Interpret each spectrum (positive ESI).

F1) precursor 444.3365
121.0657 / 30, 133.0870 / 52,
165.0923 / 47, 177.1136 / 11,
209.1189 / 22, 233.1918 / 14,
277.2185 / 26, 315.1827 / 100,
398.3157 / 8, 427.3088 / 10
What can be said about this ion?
Tentatively CC(C)(C)CC(C)(C)c1ccc(OCCOCCOCCOCCOCCO)cc1 or a related isomer (C24H42O6, [M+NH4]+). Likely class: Benzene and substituted derivatives. Elutes at 17.4 min.
Peak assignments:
- 121.0657: C8H9O+
- 165.0923: C10H13O2+
- 209.1189: C12H17O3+
- 233.1918: C16H25O+
- 315.1827: C16H27O6+
- 427.3088: C24H43O6+ (NH3 lost)
Structure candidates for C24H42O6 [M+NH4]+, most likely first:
- CC(C)(C)CC(C)(C)c1ccc(OCCOCCOCCOCCOCCO)cc1 0.41
- CCCCCC(C)(C)c1ccc(OCCOCCOCCOCCOCCO)cc1 0.04
- other 0.55

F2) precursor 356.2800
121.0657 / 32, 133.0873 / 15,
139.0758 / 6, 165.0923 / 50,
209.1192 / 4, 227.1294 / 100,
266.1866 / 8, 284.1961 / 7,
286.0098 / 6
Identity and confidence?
Small ions: 133.0873 C6H13O3+, 121.0657 C8H9O+. Elutes at 17.6 min.

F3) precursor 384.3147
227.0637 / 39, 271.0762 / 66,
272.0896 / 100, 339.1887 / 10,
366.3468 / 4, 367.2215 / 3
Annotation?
Ion formula probably C22H42NO4+. A better scan would help confirm this. Some main peaks are unassigned, so the spectrum may be mixed. Elutes at 17.6 min.

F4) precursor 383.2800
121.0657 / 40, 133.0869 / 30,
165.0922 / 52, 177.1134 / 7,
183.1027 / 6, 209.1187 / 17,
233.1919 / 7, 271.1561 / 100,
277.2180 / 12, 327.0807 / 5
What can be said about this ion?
Small ions: 133.0869 C6H13O3+, 121.0657 C8H9O+. Elutes at 17.6 min.

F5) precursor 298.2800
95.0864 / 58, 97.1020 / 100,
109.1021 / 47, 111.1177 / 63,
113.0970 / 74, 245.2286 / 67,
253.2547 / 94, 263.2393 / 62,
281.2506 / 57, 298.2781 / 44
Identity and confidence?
Small ions: 97.1020 C7H13+, 95.0864 C7H11+. Elutes at 17.8 min.

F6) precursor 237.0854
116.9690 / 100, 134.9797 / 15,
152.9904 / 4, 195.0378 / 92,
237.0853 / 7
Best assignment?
Probably not a sample metabolite as such: calcium adduct ion, CaC8H21O3S+. Elutes at 17.9 min.

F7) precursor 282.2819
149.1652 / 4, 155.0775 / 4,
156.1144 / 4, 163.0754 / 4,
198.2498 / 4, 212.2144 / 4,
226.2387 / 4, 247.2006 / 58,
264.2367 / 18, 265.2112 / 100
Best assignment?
Ion formula probably C18H36NO+. Some main peaks are unassigned, so the spectrum may be mixed. Elutes at 17.9 min.

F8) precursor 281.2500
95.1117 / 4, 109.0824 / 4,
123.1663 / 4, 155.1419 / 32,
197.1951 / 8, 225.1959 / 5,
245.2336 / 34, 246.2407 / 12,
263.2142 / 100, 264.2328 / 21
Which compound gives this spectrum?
The ion is C18H33O2+. A better scan would help confirm this. Some main peaks are unassigned, so the spectrum may be mixed. Elutes at 18.0 min.

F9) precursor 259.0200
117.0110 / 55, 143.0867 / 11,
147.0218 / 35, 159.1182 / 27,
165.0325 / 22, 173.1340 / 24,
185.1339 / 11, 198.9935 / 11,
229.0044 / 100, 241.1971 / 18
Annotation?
Unknown. Elutes at 18.0 min.

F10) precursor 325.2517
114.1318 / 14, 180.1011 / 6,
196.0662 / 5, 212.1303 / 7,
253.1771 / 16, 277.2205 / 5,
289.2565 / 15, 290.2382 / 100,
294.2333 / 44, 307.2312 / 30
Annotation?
Ion formula probably C18H33N2O3+. Elutes at 18.4 min.
Peak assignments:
- 212.1303: C11H18NO3+
- 290.2382: C18H30N2O+•
- 294.2333: C17H30N2O2+•

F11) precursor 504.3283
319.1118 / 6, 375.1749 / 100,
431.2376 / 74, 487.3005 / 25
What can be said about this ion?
Ion formula probably C29H47NO4P+. Elutes at 18.4 min.
Peak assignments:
- 319.1118: C17H20O4P+
- 375.1749: C21H28O4P+
- 431.2376: C25H36O4P+ (C4H11N lost)
- 487.3005: C29H44O4P+ (NH3 lost)
Structure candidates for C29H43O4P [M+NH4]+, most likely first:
- CC(C)(C)c1cc2c(c(C(C)(C)C)c1)OP(=O)(O)Oc1c(cc(C(C)(C)C)cc1C(C)(C)C)C2 0.47
- other 0.53

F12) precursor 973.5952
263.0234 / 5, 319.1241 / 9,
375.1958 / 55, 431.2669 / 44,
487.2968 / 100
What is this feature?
Ion formula probably C58H87O8P2+. Another ion of the same compound would help confirm this. Elutes at 18.5 min.

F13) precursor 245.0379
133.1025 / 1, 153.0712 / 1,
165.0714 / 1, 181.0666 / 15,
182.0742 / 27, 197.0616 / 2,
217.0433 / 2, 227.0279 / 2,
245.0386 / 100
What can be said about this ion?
Ion formula probably C14H10ClO2+. Elutes at 18.8 min.
Peak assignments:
- 165.0714: C13H9+ (CHClO2 lost)
- 181.0666: C13H9O+ (CHClO lost)
- 182.0742: C13H10O+•
- 197.0616: C13H9O2+ (CHCl lost)
- 217.0433: C13H10ClO+ (CO lost)
- 227.0279: C14H8ClO+ (H2O lost)
- 245.0386: precursor

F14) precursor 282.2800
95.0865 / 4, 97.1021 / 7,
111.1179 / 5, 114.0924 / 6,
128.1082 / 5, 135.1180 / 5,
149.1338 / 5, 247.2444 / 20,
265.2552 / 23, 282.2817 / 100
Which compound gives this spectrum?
A weak lead: FA 18:1 amide, C18H35NO, [M+H]+. Elutes at 19.2 min.
Peak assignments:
- 95.0865: C7H11+
- 97.1021: C7H13+
- 111.1179: C8H15+
- 114.0924: C6H12NO+
- 128.1082: C7H14NO+
- 135.1180: C10H15+
- 149.1338: C11H17+
- 247.2444: C18H31+ (H2O + NH3 lost)
- 265.2552: C18H33O+ (NH3 lost)
- 282.2817: precursor

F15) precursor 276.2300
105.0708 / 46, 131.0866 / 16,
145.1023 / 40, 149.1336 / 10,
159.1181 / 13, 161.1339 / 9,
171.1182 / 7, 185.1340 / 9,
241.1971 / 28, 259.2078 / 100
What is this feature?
Not annotated. Elutes at 19.2 min.

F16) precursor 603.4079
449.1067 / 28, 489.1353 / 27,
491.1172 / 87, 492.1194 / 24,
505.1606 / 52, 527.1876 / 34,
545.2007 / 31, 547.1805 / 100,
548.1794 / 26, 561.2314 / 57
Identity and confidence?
No annotation. Elutes at 19.4 min.

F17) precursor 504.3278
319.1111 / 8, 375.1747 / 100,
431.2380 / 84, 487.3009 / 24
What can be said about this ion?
Ion formula probably C29H47NO4P+. Elutes at 19.5 min.
Peak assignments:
- 319.1111: C17H20O4P+
- 375.1747: C21H28O4P+
- 431.2380: C25H36O4P+ (C4H11N lost)
- 487.3009: C29H44O4P+ (NH3 lost)
Structure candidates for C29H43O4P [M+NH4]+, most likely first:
- CC(C)(C)c1cc2c(c(C(C)(C)C)c1)OP(=O)(O)Oc1c(cc(C(C)(C)C)cc1C(C)(C)C)C2 0.47
- other 0.53

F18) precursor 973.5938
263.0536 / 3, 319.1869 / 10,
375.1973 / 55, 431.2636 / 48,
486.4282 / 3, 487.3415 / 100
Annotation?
Ion formula probably C58H87O8P2+. Another ion of the same compound would help confirm this. Elutes at 19.5 min.

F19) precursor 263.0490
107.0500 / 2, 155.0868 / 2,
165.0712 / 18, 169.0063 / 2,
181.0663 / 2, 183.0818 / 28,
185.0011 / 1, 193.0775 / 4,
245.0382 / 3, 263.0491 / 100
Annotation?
C13H12O4P+; most likely C13H11O4P as [M+H]+. No structure assigned. Elutes at 19.5 min.
Peak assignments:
- 107.0500: C7H7O+
- 155.0868: C12H11+
- 165.0712: C13H9+ (H3PO4 lost)
- 169.0063: C7H6O3P+ (C6H6O lost)
- 181.0663: C13H9O+ (H3O3P lost)
- 183.0818: C13H11O+ (HPO3 lost)
- 245.0382: C13H10O3P+ (H2O lost)
- 263.0491: precursor
Structure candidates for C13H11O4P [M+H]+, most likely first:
- 9H-fluoren-1-yl dihydrogen phosphate, O=P(O)(O)Oc1cccc2c1Cc1ccccc1-2 0.08
- 11-hydroxy-5H-benzo[d][1,3,2]benzodioxaphosphocine 11-oxide, O=P1(O)Oc2ccccc2Cc2ccccc2O1 0.08
- O=P1(O)Oc2ccccc2C(c2ccccc2)O1 (in silico) 0.04
- other 0.80

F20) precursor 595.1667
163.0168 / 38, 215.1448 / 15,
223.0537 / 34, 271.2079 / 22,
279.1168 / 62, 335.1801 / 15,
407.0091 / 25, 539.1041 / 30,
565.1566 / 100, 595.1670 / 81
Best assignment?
Neutral losses: CH2O to 565.1566, C4H8 to 539.1041. Formula candidates: C25H32NaO15+, score 0.09. Elutes at 19.6 min.

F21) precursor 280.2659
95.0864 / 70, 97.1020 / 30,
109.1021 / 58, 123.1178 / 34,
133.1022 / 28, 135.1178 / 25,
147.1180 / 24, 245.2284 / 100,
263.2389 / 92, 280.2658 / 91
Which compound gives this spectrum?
Probably FA 18:2 amide, C18H33NO, as [M+H]+. Elutes at 19.6 min.
Peak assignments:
- 95.0864: C7H11+
- 97.1020: C7H13+
- 109.1021: C8H13+
- 123.1178: C9H15+
- 133.1022: C10H13+
- 135.1178: C10H15+
- 147.1180: C11H15+
- 245.2284: C18H29+ (H2O + NH3 lost)
- 263.2389: C18H31O+ (NH3 lost)
- 280.2658: precursor

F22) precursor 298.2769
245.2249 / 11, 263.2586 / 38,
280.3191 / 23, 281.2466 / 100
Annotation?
Ion formula probably C18H36NO2+. Elutes at 20.0 min.

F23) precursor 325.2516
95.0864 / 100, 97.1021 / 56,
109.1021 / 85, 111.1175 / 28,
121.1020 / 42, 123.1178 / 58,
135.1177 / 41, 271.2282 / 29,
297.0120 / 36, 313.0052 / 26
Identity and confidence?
Ion formula probably C18H33N2O3+. Elutes at 20.0 min.
Peak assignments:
- 95.0864: C7H11+
- 97.1021: C7H13+
- 109.1021: C8H13+
- 111.1175: C8H15+
- 121.1020: C9H13+
- 123.1178: C9H15+
- 135.1177: C10H15+
- 271.2282: C16H31O3+ (C2H2N2 lost)

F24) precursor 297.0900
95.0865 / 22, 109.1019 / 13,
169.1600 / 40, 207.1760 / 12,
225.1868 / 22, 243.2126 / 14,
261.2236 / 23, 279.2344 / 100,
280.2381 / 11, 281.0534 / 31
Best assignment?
Small ions: 109.1019 C8H13+, 95.0865 C7H11+. Elutes at 20.2 min.

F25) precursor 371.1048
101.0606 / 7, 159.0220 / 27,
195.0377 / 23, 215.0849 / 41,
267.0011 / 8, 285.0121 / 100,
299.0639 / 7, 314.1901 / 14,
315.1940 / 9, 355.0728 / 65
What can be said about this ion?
Reads as siloxane background ion. A better scan would help confirm this. Elutes at 20.3 min.

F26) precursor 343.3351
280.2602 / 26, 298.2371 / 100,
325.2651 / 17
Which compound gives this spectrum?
Ion formula probably C20H43N2O2+. Some main peaks are unassigned, so the spectrum may be mixed. Elutes at 20.3 min.

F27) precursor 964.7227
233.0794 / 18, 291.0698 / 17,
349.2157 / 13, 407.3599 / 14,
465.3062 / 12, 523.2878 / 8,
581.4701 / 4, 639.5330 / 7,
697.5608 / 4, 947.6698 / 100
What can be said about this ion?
The ion is C48H102NO17+. A better scan would help confirm this. Elutes at 20.5 min.

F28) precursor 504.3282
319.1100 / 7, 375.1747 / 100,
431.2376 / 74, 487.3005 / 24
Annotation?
Ion formula probably C29H47NO4P+. Elutes at 20.5 min.
Peak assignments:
- 375.1747: C21H28O4P+
- 431.2376: C25H36O4P+ (C4H11N lost)
- 487.3005: C29H44O4P+ (NH3 lost)
Structure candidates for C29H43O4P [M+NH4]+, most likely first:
- CC(C)(C)c1cc2c(c(C(C)(C)C)c1)OP(=O)(O)Oc1c(cc(C(C)(C)C)cc1C(C)(C)C)C2 0.47
- other 0.53

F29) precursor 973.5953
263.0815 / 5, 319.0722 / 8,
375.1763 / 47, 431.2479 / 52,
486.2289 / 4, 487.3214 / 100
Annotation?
Ion formula probably C58H87O8P2+. Another ion of the same compound would help confirm this. Elutes at 20.5 min.

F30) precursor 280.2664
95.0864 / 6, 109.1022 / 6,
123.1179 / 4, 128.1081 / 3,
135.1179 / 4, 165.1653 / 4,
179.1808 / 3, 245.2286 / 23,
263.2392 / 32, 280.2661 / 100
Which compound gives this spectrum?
A weak lead: FA 18:2 amide, C18H33NO, [M+H]+. Elutes at 20.6 min.
Peak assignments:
- 95.0864: C7H11+
- 109.1022: C8H13+
- 123.1179: C9H15+
- 128.1081: C7H14NO+
- 135.1179: C10H15+
- 165.1653: C12H21+
- 179.1808: C13H23+
- 245.2286: C18H29+ (H2O + NH3 lost)
- 263.2392: C18H31O+ (NH3 lost)
- 280.2661: precursor

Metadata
Organism: Mus musculus
Instrument: LTQ Orbitrap Velos
Preparation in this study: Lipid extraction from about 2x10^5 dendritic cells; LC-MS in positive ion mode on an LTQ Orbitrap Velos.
Sample metadata: treatment: West Nile virus wild type (WNV-NY); method: lipidomics, positive mode, LTQ Orbitrap Velos; material: dendritic cells; time: 24 h
Title: Mouse dendritic cell lipidome response to wild-type West Nile virus (WNV-NY)
